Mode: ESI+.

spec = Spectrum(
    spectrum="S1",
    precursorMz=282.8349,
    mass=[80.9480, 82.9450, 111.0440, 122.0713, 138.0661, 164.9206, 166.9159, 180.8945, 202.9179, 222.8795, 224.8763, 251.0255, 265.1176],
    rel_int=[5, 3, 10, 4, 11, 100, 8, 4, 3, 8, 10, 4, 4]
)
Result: Likely inorganic or metal-containing ion. Eluted at 45 s.

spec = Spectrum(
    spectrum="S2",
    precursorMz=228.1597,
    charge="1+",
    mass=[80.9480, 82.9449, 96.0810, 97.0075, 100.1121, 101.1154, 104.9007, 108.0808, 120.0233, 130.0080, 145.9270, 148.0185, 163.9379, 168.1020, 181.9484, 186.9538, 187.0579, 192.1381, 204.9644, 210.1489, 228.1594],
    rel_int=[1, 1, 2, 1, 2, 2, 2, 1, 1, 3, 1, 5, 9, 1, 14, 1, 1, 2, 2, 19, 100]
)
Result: Tentative composition C12H22NO3+. This ion alone may not settle the call. Eluted at 43 s.

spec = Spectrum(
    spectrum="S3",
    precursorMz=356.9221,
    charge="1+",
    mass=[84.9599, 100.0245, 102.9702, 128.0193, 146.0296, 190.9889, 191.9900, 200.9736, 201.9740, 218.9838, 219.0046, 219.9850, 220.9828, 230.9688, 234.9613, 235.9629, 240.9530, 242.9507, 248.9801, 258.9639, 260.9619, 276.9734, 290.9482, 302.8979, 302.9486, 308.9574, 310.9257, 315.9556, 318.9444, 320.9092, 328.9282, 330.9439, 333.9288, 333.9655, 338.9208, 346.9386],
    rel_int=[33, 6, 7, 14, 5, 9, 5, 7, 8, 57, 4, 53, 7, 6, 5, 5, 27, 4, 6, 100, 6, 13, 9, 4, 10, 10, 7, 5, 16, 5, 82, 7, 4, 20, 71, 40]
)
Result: Likely inorganic or metal-containing ion. Eluted at 35 s.

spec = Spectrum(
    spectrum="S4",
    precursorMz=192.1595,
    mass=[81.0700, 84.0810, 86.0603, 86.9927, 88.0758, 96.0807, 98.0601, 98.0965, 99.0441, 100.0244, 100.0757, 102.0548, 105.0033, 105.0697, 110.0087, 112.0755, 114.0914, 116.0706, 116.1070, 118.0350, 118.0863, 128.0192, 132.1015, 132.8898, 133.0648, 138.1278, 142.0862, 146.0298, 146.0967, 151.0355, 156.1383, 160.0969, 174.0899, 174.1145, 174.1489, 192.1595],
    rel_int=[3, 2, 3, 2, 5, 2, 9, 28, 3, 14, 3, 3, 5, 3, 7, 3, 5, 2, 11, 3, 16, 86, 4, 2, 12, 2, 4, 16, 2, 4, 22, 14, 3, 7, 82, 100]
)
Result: Ion formula C9H22NO3+; adduct and structure open. Class: Organonitrogen compounds. Eluted at 44 s.
Peak formulas, by exact mass: 192.1595: C9H22NO3+ precursor; 174.1489: C9H20NO2+ (H2O lost); 156.1383: C9H18NO+ (2 H2O lost); 132.1015: C6H14NO2+ (C3H8O lost); 118.0863: C5H12NO2+ (C4H10O lost); 116.1070: C6H14NO+ (C3H8O2 lost); 114.0914: C6H12NO+ (C3H10O2 lost); 112.0755: C6H10NO+ (C3H12O2 lost); 105.0697: C8H9+ (CH13NO3 lost); 98.0965: C6H12N+ (C3H10O3 lost); 98.0601: C5H8NO+ (C4H14O2 lost); 88.0758: C4H10NO+

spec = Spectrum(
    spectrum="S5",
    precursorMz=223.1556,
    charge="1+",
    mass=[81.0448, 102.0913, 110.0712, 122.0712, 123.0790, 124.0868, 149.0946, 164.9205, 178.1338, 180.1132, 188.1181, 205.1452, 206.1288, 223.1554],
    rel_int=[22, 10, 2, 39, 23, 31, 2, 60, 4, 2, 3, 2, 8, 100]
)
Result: Tentative composition C11H19N4O+. A better scan would help confirm this. Eluted at 41 s.
Peak formulas, by exact mass: 223.1554: C11H19N4O+ precursor; 206.1288: C11H16N3O+ (NH3 lost); 188.1181: C11H14N3+ (H2O + NH3 lost); 178.1338: C10H16N3+ (CH3NO lost); 124.0868: C6H10N3+ (C5H9NO lost); 123.0790: C6H9N3+•; 122.0712: C6H8N3+; 102.0913: C5H12NO+; 81.0448: C4H5N2+

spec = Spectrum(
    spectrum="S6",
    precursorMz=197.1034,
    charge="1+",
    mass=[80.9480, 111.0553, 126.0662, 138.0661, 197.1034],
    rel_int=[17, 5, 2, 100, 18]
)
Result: Ion C8H13N4O2+, likely [M+H]+ of C8H12N4O2; structure open. Eluted at 42 s.
Peak formulas, by exact mass: 197.1034: C8H13N4O2+ precursor; 138.0661: C6H8N3O+ (C2H5NO lost); 111.0553: C5H7N2O+ (C3H6N2O lost)

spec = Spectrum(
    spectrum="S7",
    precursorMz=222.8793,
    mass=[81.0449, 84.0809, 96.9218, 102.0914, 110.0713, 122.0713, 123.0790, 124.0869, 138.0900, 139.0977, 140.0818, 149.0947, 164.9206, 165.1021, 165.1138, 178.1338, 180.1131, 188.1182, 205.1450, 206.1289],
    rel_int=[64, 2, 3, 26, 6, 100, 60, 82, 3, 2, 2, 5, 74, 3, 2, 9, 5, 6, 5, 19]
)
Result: Unknown. Eluted at 39 s.

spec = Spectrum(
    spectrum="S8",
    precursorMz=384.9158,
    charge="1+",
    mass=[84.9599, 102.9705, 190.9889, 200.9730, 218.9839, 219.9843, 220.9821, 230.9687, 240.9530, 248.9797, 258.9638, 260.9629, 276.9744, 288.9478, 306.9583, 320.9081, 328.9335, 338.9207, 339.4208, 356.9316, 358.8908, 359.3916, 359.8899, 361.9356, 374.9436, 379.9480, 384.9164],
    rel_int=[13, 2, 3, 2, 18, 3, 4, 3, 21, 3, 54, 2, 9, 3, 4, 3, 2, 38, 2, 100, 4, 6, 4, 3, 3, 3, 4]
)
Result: Likely inorganic or metal-containing ion. Eluted at 35 s.

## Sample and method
Source given for the study: environmental samples
Instrument: Q Exactive
Sample: time: initial; material: seawater dissolved organic matter extract; setting: dark incubation experiment; extract: PPL solid-phase extraction, methanol eluate
Project: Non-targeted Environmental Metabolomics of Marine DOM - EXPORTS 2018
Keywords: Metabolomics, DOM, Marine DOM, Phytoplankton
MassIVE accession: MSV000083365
